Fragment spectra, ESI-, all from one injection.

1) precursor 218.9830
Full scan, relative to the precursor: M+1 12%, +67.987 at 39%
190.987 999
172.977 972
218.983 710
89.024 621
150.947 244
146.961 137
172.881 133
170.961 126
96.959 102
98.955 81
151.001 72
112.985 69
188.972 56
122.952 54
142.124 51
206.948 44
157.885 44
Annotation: Likely inorganic or metal-containing ion. Retention 21.8 min. CE 25.

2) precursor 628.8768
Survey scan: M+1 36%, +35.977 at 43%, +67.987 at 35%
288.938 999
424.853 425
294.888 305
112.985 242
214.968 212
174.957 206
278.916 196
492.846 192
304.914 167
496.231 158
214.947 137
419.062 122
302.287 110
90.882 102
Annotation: Likely inorganic or metal-containing ion. Retention 21.9 min. CE 25.

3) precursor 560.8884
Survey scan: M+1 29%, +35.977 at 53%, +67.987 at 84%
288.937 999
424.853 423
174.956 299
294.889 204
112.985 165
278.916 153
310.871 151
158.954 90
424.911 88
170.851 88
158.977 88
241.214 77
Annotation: Likely inorganic or metal-containing ion. Retention 21.9 min. CE 25.

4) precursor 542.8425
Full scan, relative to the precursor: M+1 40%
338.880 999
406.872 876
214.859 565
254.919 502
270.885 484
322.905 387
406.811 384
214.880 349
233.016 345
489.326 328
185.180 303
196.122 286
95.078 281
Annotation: Likely inorganic or metal-containing ion. Retention 22.0 min. CE 25.

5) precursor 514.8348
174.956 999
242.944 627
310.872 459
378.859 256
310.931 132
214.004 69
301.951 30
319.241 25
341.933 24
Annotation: Likely inorganic or metal-containing ion. The spectrum may be mixed. Retention 21.8 min. CE 25.

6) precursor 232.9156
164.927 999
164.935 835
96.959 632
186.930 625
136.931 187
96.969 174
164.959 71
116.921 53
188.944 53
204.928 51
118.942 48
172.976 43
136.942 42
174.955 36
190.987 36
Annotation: Likely inorganic or metal-containing ion. The spectrum may be mixed. Retention 21.8 min. CE 25.

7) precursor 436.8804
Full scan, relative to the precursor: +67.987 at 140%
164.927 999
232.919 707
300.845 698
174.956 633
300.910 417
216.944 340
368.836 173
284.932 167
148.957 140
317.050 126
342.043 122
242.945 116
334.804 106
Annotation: Likely inorganic or metal-containing ion. Retention 21.9 min. CE 25.

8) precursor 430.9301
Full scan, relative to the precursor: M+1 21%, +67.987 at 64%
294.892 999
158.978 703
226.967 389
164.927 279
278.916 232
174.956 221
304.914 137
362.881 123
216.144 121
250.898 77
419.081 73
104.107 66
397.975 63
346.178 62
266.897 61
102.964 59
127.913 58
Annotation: Likely inorganic or metal-containing ion. Retention 21.8 min. CE 25.

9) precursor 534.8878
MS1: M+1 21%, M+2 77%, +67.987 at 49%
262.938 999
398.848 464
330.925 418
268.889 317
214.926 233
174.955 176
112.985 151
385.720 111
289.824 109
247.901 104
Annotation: Likely inorganic or metal-containing ion. Retention 22.0 min. CE 25.

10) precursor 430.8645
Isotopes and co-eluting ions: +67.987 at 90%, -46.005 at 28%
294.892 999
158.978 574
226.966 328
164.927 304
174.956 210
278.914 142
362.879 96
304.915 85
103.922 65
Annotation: Likely inorganic or metal-containing ion. Retention 21.9 min. CE 25.

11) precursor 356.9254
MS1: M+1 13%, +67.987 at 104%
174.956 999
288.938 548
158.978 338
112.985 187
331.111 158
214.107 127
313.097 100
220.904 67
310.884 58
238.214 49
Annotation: Likely inorganic or metal-containing ion. Retention 22.0 min. CE 25.

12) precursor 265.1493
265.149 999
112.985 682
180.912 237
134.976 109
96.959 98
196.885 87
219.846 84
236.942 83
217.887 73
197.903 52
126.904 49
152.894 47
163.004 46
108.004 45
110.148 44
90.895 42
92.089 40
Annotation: Likely inorganic or metal-containing ion. The spectrum may be mixed. Retention 21.9 min. CE 25.

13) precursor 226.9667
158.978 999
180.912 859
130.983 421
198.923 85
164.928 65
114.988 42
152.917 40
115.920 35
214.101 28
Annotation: Likely inorganic or metal-containing ion. The spectrum may be mixed. Retention 21.9 min. CE 25.

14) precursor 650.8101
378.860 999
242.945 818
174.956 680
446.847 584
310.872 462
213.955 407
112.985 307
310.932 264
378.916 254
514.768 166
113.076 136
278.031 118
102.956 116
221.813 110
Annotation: Likely inorganic or metal-containing ion. The spectrum may be mixed. Retention 22.0 min. CE 25.

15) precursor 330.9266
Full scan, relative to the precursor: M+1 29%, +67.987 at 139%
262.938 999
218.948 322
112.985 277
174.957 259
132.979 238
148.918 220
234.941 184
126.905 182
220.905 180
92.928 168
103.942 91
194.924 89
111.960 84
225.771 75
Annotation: Likely inorganic or metal-containing ion. Retention 21.9 min. CE 25.

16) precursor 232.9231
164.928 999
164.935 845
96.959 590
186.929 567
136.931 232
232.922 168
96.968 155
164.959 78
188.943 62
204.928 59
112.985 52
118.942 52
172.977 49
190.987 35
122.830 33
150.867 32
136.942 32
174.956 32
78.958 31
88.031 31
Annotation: Likely inorganic or metal-containing ion. The spectrum may be mixed. Retention 21.9 min. CE 25.

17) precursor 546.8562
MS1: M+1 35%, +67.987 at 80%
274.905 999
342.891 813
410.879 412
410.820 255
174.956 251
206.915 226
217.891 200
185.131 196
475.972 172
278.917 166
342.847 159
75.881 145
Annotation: Likely inorganic or metal-containing ion. Retention 22.0 min. CE 25.

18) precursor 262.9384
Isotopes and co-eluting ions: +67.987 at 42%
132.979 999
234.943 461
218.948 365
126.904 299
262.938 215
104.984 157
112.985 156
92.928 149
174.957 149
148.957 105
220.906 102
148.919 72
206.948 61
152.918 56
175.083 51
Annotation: Likely inorganic or metal-containing ion. Retention 21.9 min. CE 25.

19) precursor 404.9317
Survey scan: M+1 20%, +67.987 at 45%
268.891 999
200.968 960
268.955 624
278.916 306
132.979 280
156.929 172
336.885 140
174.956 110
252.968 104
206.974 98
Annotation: Likely inorganic or metal-containing ion. Retention 21.8 min. CE 25.

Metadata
Source: Homo sapiens
Acquired on: ABI Sciex 6600 TripleTOF
Study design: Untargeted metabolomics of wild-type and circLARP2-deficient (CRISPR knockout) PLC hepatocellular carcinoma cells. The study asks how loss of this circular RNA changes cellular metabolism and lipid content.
Sample: material: Cultured cells; genotype: circLARP2 knockout; strain: PLC/PRF/5 (PLC) hepatocellular carcinoma cell line; chromatography: HILIC; ACQUITY UPLC BEH Amide (100 x 2.1mm,1.7um)
Study: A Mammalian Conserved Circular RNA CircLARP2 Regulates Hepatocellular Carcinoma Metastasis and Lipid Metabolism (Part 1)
